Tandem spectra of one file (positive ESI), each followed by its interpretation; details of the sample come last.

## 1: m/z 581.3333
strong (>30%): 145.103 [C11H13+] 147.119 [C11H15+] 157.102 [C12H13+] 159.119 [C12H15+] 161.098 [C11H13O+] 163.077 [C10H11O2+] 165.092 [C10H13O2+] 171.119 [C13H15+] 173.133 [C13H17+] 183.103 [C10H15O3+] 189.091 [C12H13O2+] 197.133 [C15H17+] 199.149 [C15H19+] 257.154 [C17H21O2+]
medium (5-30%): 145.067 [C10H9O+] 147.082 [C10H11O+] 155.088 169.102 [C13H13+] 181.102 [C14H13+] 223.149 [C17H19+] 251.142 [C18H19O+] 269.153 [C18H21O2+]
Annotation: Tentatively Strevertene A, CC1C=CC=CC=CC=CC=CC(O)C(C(=O)O)C(O)CC(O)CCCC(O)CC(O)CC(O)C(C)C(=O)OC1C (C31H48O10, [M+H]+). Another ion of the same compound would help confirm this. (p = 0.59). Elutes at 9.5 min.

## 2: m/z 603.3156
strong (>30%): 541.313 [C30H46NaO7+ loss of CH2O3]
medium (5-30%): 285.131 463.266 542.316
weak (<5%): 523.302 [C30H44NaO6+ loss of CH4O4] 543.319
Annotation: Likely Strevertene A, CC1C=CC=CC=CC=CC=CC(O)C(C(=O)O)C(O)CC(O)CCCC(O)CC(O)CC(O)C(C)C(=O)OC1C (C31H48O10, [M+Na]+). (p = 0.73). Elutes at 9.5 min.
Candidates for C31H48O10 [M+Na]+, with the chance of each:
  0.73 Strevertene A, CC1C=CC=CC=CC=CC=CC(O)C(C(=O)O)C(O)CC(O)CCCC(O)CC(O)CC(O)C(C)C(=O)OC1C
  0.27 other

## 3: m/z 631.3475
strong (>30%): 569.344 [C32H50NaO7+ loss of CH2O3]
medium (5-30%): 285.131 491.297 570.347 571.350
weak (<5%): 551.333 [C32H48NaO6+ loss of CH4O4]
Annotation: Ion C33H52NaO10+, likely [M+Na]+ of C33H52O10; structure open. (p = 0.73). Elutes at 10.3 min.
Candidates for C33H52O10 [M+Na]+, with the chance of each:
  0.11 Strevertene E, CC(C)C1OC(=O)C(C)C(O)CC(O)CC(O)CCCC(O)CC(O)C(C(=O)O)C(O)C=CC=CC=CC=CC=CC1C
  0.06 CCCC1OC(=O)C(C)C(O)CC(O)CC(O)CCCC(O)CC(O)C(C(=O)O)C(O)C=CC=CC=CC=CC=CC1C
  0.05 Strevertene D, CCC1OC(=O)C(CC)C(O)CC(O)CC(O)CCCC(O)CC(O)C(C(=O)O)C(O)C=CC=CC=CC=CC=CC1C
  0.78 other

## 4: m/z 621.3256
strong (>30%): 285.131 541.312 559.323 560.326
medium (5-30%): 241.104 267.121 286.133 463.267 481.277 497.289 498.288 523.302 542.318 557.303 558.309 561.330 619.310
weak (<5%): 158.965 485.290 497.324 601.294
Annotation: Tentative formulas, best first: C33H49O11+ 0.27. Elutes at 7.8 min.

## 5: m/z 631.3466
strong (>30%): 569.344 [C32H50NaO7+ loss of CH2O3] 570.348
medium (5-30%): 285.131 491.297 507.344 [C31H48NaO4+] 551.338 [C32H48NaO6+ loss of CH4O4] 567.310 [C28H48NaO10+ loss of C5H4] 571.350
weak (<5%): 241.106
Annotation: Ion C33H52NaO10+, likely [M+Na]+ of C33H52O10; structure open. (p = 0.73). Elutes at 9.5 min.
Candidates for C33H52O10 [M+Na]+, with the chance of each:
  0.11 Strevertene E, CC(C)C1OC(=O)C(C)C(O)CC(O)CC(O)CCCC(O)CC(O)C(C(=O)O)C(O)C=CC=CC=CC=CC=CC1C
  0.06 CCCC1OC(=O)C(C)C(O)CC(O)CC(O)CCCC(O)CC(O)C(C(=O)O)C(O)C=CC=CC=CC=CC=CC1C
  0.05 Strevertene D, CCC1OC(=O)C(CC)C(O)CC(O)CC(O)CCCC(O)CC(O)C(C(=O)O)C(O)C=CC=CC=CC=CC=CC1C
  0.78 other

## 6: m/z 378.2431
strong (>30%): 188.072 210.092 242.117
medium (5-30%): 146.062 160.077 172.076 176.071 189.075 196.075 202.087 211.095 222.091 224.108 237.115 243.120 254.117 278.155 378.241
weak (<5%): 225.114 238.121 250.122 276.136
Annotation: Tentative formulas, best first: C25H32NO2+ 0.56. Assuming C25H32NO2+: main product ions: 278.155 C19H20NO+, 276.136 C19H18NO+, 254.117 C16H16NO2+, 250.122 C17H16NO+, 242.117 C15H16NO2+, 224.108 C15H14NO+, 222.091 C15H12NO+, 210.092 C14H12NO+, 202.087 C12H12NO2+, 196.075 C13H10NO+, 188.072 C11H10NO2+, 176.071 C10H10NO2+, 172.076 C11H10NO+, 160.077 C10H10NO+, 146.062 C9H8NO+. Elutes at 12.1 min.

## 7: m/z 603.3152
strong (>30%): 541.312 [C30H46NaO7+ loss of CH2O3]
medium (5-30%): 285.131 463.266 523.301 [C30H44NaO6+ loss of CH4O4] 542.315 543.318
Annotation: Likely Strevertene A, CC1C=CC=CC=CC=CC=CC(O)C(C(=O)O)C(O)CC(O)CCCC(O)CC(O)CC(O)C(C)C(=O)OC1C (C31H48O10, [M+Na]+). (p = 0.73). Elutes at 8.3 min.
Candidates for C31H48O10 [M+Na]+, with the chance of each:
  0.73 Strevertene A, CC1C=CC=CC=CC=CC=CC(O)C(C(=O)O)C(O)CC(O)CCCC(O)CC(O)CC(O)C(C)C(=O)OC1C
  0.27 other

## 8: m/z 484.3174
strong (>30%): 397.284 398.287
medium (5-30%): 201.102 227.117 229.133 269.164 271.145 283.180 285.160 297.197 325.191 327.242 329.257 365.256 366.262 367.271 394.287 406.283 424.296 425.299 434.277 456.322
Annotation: Mass differences fit CO to 456.322, C2H4O2 to 424.296. Elutes at 11.9 min.

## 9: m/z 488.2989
strong (>30%): 488.297 [C26H43NNaO6+ precursor]
medium (5-30%): 413.265 [C24H38NaO4+ loss of C2H5NO2] 470.286 [C26H41NNaO5+ loss of H2O]
weak (<5%): 395.255 414.269 415.278 452.275 471.290 472.290
Annotation: Likely glycocholic acid, CC(CCC(=O)NCC(=O)O)C1CCC2C3C(O)CC4CC(O)CCC4(C)C3CC(O)C12C or a close isomer (C26H43NO6, [M+Na]+). Likely class: Steroids and steroid derivatives. (p = 0.81). Elutes at 9.9 min.
Candidates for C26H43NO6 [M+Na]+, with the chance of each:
  0.39 glycocholic acid, CC(CCC(=O)NCC(=O)O)C1CCC2C3C(O)CC4CC(O)CCC4(C)C3CC(O)C12C
  0.11 CC(CCC(=O)NCC(=O)O)C1CCC2C3CC(O)C4CC(O)CCC4(C)C3CC(O)C12C
  0.05 CC(CCC(=O)NCC(=O)O)C1CCC2C3(O)CCC4CC(O)CCC4(C)C3CC(O)C12C
  0.45 other

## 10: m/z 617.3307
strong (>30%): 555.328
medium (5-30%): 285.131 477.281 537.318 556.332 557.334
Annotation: Tentative formulas, best first: C35H45N4O6+ 0.10. Elutes at 9.9 min.

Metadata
Species: Streptomyces
Acquired on: Bruker maXis ESI Quadrupole TOF
Medium: YPM agar
Extract: methanol, solid phase extraction
Material: agar culture extract
Keywords: Streptomyces, Insect-associated
